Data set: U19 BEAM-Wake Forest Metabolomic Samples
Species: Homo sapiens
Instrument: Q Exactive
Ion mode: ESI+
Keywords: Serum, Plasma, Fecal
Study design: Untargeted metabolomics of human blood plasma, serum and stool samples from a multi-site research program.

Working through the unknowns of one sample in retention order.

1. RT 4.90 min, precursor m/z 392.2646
57.0704 (I=17) C4H9+, 71.0858 (I=15) C5H11+, 83.0857 (I=9) C6H11+, 149.0235 (I=100) C8H5O3+, 150.0268 (I=17), 157.0861 (I=6) C8H13O3+, 167.0341 (I=7) C8H7O4+, 201.1491 (I=8) C11H21O3+, 213.1126 (I=13) C11H17O4+, 231.1231 (I=6) C11H19O5+, 309.2583 (I=7), 357.2268 (I=14) C19H33O6+ (H2O + NH3 lost), 357.2804 (I=6), 375.2889 (I=6)
Identity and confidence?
Tentative composition C19H38NO7+.

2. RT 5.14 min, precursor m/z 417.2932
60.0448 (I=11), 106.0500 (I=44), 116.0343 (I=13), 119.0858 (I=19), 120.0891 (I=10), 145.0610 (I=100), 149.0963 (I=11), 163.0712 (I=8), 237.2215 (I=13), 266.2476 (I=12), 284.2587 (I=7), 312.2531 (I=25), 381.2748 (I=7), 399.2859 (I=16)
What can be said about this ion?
Low-mass fragments fit 149.0963 C10H13O+, 145.0610 C5H9N2O3+, 119.0858 C9H11+, 116.0343 C4H6NO3+, 106.0500 C3H8NO3+, 60.0448 C2H6NO+.

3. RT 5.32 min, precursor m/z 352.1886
57.0704 (I=6) C4H9+, 71.0859 (I=5) C5H11+, 80.9480 (I=14), 81.0700 (I=5) C6H9+, 89.0598 (I=6), 90.9766 (I=10), 91.8883 (I=5), 93.0699 (I=7) C7H9+, 165.0913 (I=5) C10H13O2+, 179.1069 (I=12) C11H15O2+, 193.1228 (I=23) C12H17O2+, 195.1238 (I=6), 291.1956 (I=46), 352.1885 (I=100) C20H27NNaO3+ (precursor)
What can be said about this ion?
[M+Na]+ of C20H27NO3; best candidate, uncertain: Piperamide-C9:1, O=C(CCCCCCC=Cc1ccc2c(c1)OCO2)N1CCCC1. Class: Benzodioxoles. Another ion of the same compound would help confirm this. (p = 0.61)

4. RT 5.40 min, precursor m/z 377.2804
57.0704 (I=8) C4H9+, 69.0703 (I=7) C5H9+, 74.0967 (I=70) C4H12N+, 86.0967 (I=11) C5H12N+, 89.0598 (I=7), 90.9768 (I=7), 91.8874 (I=8), 111.1171 (I=7) C8H15+, 135.0444 (I=100) C8H7O2+, 136.0480 (I=8), 177.0911 (I=6) C11H13O2+, 210.1863 (I=7) C13H24NO+, 332.2223 (I=67) C20H30NO3+ (C2H7N lost), 333.2263 (I=15)
What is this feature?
Tentative composition C22H37N2O3+. (p = 0.51)

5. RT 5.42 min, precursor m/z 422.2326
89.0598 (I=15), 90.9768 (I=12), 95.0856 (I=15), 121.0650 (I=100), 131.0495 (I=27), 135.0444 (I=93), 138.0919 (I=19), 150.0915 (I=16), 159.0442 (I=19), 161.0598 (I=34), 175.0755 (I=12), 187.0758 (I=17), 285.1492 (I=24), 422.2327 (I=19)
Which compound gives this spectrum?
Ranked ion formulas (unconfirmed): C26H32NO4+ (85% of fragment height). If right, neutral C26H31NO4, [M+H]+. Under C26H32NO4+: peaks explained: 285.1492 C18H21O3+, 187.0758 C12H11O2+, 175.0755 C11H11O2+, 161.0598 C10H9O2+, 159.0442 C10H7O2+, 150.0915 C9H12NO+, 138.0919 C8H12NO+, 135.0444 C8H7O2+, 131.0495 C9H7O+, 121.0650 C8H9O+, 95.0856 C7H11+.

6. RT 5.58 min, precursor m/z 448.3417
89.0598 (I=10), 97.1013 (I=11) C7H13+, 109.1013 (I=12) C8H13+, 133.0864 (I=6), 159.1171 (I=5) C12H15+, 229.1587 (I=5) C16H21O+, 231.1743 (I=5) C16H23O+, 253.1956 (I=6), 269.1900 (I=8), 377.2841 (I=8) C27H37O+ (H9NO3 lost), 395.2946 (I=45) C27H39O2+ (2 H2O + NH3 lost), 396.2983 (I=14), 413.3051 (I=100) C27H41O3+ (H2O + NH3 lost), 414.3085 (I=33)
Best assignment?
[M+NH4]+ of C27H42O4; a weak lead is CC(CCCC(C)C1CCC2C3C(O)CC4=CC(=O)CCC4(C)C3CCC12C)C(=O)O or something close to it. Class: Steroids and steroid derivatives. (p = 0.56).
Possible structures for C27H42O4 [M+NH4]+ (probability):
  CC(CCCC(C)C1CCC2C3C(O)CC4=CC(=O)CCC4(C)C3CCC12C)C(=O)O (27%)
  other (73%)

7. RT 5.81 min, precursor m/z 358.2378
57.0704 (I=5) C4H9+, 74.0967 (I=4) C4H12N+, 81.0700 (I=5) C6H9+, 86.0965 (I=11) C5H12N+, 95.0856 (I=5) C7H11+, 105.0337 (I=32) C7H5O+, 131.0495 (I=4), 135.0444 (I=55) C8H7O2+, 136.0478 (I=6), 161.0598 (I=9) C10H9O2+, 163.0754 (I=100) C10H11O2+, 187.0759 (I=3), 285.1487 (I=8) C18H21O3+ (C4H11N lost), 358.2379 (I=14) C22H32NO3+ (precursor)
Annotation?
[M+H]+ of C22H31NO3; a weak lead is CC(C)CNC(=O)C=CCCCCCCC=Cc1ccc2c(c1)OCO2 or something close to it. Class: Benzodioxoles. (p = 0.51).
Possible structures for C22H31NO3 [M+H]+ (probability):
  CC(C)CNC(=O)C=CCCCCCCC=Cc1ccc2c(c1)OCO2 (16%)
  other (84%)

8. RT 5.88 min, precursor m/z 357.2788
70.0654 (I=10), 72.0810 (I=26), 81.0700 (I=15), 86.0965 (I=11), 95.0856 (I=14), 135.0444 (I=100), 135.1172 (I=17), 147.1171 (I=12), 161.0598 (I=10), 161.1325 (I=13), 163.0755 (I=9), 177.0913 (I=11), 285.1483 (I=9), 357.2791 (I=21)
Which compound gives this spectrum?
Low-mass fragments fit 161.1325 C12H17+, 147.1171 C11H15+, 135.1172 C10H15+, 95.0856 C7H11+, 86.0965 C5H12N+, 81.0700 C6H9+, 72.0810 C4H10N+, 70.0654 C4H8N+.
